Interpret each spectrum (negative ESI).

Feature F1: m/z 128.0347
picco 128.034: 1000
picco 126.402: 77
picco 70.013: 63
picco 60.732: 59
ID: Composition C5H6NO3-; not identified further. Another ion of the same compound would help confirm this. Observed at 8.3 min. Energy setting: 30.

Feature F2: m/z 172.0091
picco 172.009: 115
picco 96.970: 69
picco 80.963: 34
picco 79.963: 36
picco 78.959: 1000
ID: Ion C3H8O6P-, likely [M-H]- of C3H9O6P; structure open. What was isolated is the M+1 isotope of that ion. Observed at 8.3 min. Energy setting: 30.

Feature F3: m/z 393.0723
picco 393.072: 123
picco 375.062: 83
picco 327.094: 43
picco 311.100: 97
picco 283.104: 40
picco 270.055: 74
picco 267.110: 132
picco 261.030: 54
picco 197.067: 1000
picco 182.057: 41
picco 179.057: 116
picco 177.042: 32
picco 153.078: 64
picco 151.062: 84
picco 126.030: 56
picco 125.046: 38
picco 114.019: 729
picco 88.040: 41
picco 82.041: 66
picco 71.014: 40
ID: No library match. Candidate ion formulas, none certain: C12H17N4O9S- (score 0.65, explains 100%). The first would be C12H18N4O9S as [M-H]-. If C12H17N4O9S-: main product ions: 375.062 C12H15N4O8S-, 327.094 C12H15N4O7-, 311.100 C12H15N4O6-, 283.104 C11H15N4O5-, 267.110 C11H15N4O4-, 182.057 C7H8N3O3-, 126.030 C4H4N3O2-, 114.019 C4H4NO3-, 88.040 C3H6NO2-, 82.041 C3H4N3-. Observed at 8.3 min. Energy setting: 30.

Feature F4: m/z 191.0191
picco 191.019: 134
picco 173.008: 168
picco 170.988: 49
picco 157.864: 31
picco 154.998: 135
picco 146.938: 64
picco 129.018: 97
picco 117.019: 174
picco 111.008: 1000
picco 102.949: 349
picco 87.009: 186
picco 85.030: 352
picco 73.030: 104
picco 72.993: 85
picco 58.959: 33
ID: [M-H]- of C6H8O7, probably Citric acid, O=C(O)CC(O)(CC(=O)O)C(=O)O. Class: Carboxylic acids and derivatives. Observed at 8.3 min. Energy setting: 30.
Candidates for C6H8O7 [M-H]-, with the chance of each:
- Citric acid, O=C(O)CC(O)(CC(=O)O)C(=O)O 89%
- not listed 11%
Annotated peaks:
- 191.019 C6H7O7- (precursor)
- 173.008 C6H5O6-
- 129.018 C5H5O4-
- 117.019 C4H5O4-
- 111.008 C5H3O3-
- 87.009 C3H3O3-
- 85.030 C4H5O2-
- 73.030 C3H5O2-
- 72.993 C2HO3-

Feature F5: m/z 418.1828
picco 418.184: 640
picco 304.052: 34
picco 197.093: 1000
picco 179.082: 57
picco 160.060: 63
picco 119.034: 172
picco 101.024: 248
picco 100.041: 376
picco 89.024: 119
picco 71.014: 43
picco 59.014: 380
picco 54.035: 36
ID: Ion C17H28N3O9-, likely [M-H]- of C17H29N3O9; structure open. Observed at 8.3 min. Energy setting: 30.
Candidates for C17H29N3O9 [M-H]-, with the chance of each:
- CC(=O)NC1C(OC(C)C(N)C(=O)N2CCCC2C(=O)O)OC(CO)C(O)C1O (in silico) 11%
- CC(=O)NC1C(OC(C)C(NC(=O)C2CCCN2)C(=O)O)OC(CO)C(O)C1O (in silico) 7%
- not listed 82%
Annotated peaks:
- 418.184 C17H28N3O9- (precursor)
- 197.093 C9H13N2O3-
- 179.082 C9H11N2O2-
- 160.060 C6H10NO4-
- 119.034 C4H7O4-
- 101.024 C4H5O3-
- 100.041 C4H6NO2-
- 89.024 C3H5O3-
- 71.014 C3H3O2-
- 59.014 C2H3O2-

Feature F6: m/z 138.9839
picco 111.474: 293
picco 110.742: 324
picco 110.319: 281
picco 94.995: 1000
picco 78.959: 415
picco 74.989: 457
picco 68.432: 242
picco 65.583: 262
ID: Composition C3HF2O4-; not identified further. A better scan would help confirm this. Much of the strong signal is not assigned to this ion. Observed at 8.3 min. Energy setting: 30.

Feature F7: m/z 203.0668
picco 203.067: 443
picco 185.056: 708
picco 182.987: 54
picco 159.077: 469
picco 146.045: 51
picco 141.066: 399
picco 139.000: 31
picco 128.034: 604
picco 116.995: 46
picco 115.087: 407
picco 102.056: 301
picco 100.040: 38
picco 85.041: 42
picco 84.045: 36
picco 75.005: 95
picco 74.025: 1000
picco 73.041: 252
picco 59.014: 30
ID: [M-H]- of C7H12N2O5; probably glycyl-glutamate, NCC(=O)NC(CCC(=O)O)C(=O)O or a near isomer. Class: Carboxylic acids and derivatives. Observed at 8.4 min. Energy setting: 30.
Candidates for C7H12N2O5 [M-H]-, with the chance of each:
- glycyl-glutamate, NCC(=O)NC(CCC(=O)O)C(=O)O 76%
- not listed 24%
Annotated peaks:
- 203.067 C7H11N2O5- (precursor)
- 185.056 C7H9N2O4-
- 159.077 C6H11N2O3-
- 146.045 C5H8NO4-
- 141.066 C6H9N2O2-
- 128.034 C5H6NO3-
- 116.995 C2HN2O4-
- 115.087 C5H11N2O-
- 102.056 C4H8NO2-
- 85.041 C3H5N2O-
- 74.025 C2H4NO2-
- 73.041 C2H5N2O-

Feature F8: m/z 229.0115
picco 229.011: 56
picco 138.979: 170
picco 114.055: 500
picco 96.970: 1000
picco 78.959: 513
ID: [M-H]- of C5H11O8P; best candidate, uncertain: Ribose-5-phosphate, O=CC(O)C(O)C(O)COP(=O)(O)O. Observed at 8.4 min. Energy setting: 30.
Candidates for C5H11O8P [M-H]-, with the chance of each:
- Ribose-5-phosphate, O=CC(O)C(O)C(O)COP(=O)(O)O 57%
- Ribose 5-phosphate, O=P(O)(O)OCC1OC(O)C(O)C1O 8%
- not listed 35%
Annotated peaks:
- 229.011 C5H10O8P- (precursor)
- 138.979 C2H4O5P-
- 96.970 H2O4P-
- 78.959 O3P-

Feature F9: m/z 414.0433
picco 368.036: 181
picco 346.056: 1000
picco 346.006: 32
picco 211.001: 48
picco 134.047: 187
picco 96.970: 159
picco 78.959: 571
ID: Ion formula probably C11H14N5NaO9P-. Class: Purine nucleotides. Another ion of the same compound would help confirm this. Observed at 8.4 min. Energy setting: 30.
Annotated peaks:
- 368.036 C10H12N5NaO7P-
- 96.970 H2O4P-
- 78.959 O3P-

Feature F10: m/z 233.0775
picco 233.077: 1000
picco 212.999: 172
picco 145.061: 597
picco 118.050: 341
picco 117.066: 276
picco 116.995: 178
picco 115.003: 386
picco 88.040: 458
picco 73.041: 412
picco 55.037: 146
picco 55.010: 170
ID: [M-H]- of C8H14N2O6; a weak lead is Thr-Asp, CC(O)C(N)C(=O)NC(CC(=O)O)C(=O)O or something close to it. Class: Carboxylic acids and derivatives. Observed at 8.4 min. Energy setting: 30.
Candidates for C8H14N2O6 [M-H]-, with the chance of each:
- Thr-Asp, CC(O)C(N)C(=O)NC(CC(=O)O)C(=O)O 50%
- not listed 50%
Annotated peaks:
- 233.077 C8H13N2O6- (precursor)
- 145.061 C5H9N2O3-
- 118.050 C4H8NO3-
- 117.066 C4H9N2O2-
- 116.995 C2HN2O4-
- 115.003 C4H3O4-
- 88.040 C3H6NO2-
- 73.041 C2H5N2O-

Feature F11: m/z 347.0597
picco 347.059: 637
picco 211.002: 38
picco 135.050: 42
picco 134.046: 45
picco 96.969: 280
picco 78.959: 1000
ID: [M-H]- of C10H14N5O7P, probably adenosine 5'-monophosphate, Nc1ncnc2c1ncn2C1OC(COP(=O)(O)O)C(O)C1O. Class: Purine nucleotides. What was isolated is the M+1 isotope of that ion. Observed at 8.4 min. Energy setting: 30.

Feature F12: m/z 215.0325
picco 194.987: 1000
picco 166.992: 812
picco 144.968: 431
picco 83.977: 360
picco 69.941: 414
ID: Reads as inorganic or metal-containing ion. Observed at 8.4 min. Energy setting: 30.

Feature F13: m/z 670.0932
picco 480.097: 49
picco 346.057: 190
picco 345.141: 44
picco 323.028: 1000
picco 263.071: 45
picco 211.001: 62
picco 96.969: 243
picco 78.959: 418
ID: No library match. Candidate ion formulas, none certain: C30H25NO15P- (score 0.09, explains 100%). Observed at 8.4 min. Energy setting: 30.

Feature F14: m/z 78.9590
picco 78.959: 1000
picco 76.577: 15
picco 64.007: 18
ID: Ion formula probably O3P-. May be an in-source fragment. Observed at 8.4 min. Energy setting: 30.

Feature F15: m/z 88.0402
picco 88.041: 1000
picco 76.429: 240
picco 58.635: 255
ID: Ion formula probably C3H6NO2-. May be an in-source fragment. Observed at 8.5 min. Energy setting: 30.

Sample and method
Instrument: Thermo Q Exactive HF hybrid Orbitrap
This injection: run type: pooled QC; chromatography: HILIC; XBridge BEH Amide (100 x 2.1mm,2.5um); material: HEK cells
Title: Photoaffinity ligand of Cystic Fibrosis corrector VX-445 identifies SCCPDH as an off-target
